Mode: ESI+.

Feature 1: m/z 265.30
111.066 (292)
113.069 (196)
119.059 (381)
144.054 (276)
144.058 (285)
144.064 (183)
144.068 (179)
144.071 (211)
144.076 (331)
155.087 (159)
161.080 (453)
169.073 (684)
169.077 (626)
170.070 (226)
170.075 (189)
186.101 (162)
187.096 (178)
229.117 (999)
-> Formula: undetermined. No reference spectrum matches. RT 15.8 min.

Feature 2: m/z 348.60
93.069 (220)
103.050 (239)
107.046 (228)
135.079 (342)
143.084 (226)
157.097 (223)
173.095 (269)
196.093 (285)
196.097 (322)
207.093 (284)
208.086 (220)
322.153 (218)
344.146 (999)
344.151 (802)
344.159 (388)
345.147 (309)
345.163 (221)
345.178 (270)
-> Fragments with one fitting formula: 103.050 C3H7N2O2+. Formula: undetermined. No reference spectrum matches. RT 15.8 min.

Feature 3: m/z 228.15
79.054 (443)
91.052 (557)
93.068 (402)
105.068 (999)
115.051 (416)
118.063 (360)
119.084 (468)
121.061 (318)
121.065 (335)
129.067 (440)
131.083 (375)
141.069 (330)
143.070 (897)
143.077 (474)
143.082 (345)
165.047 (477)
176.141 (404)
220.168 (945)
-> Formula: undetermined. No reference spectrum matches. RT 15.8 min.

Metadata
Study organism: Water
Material: river water passive sampler extract
Method: in-house method, reversed-phase LC-HRMS
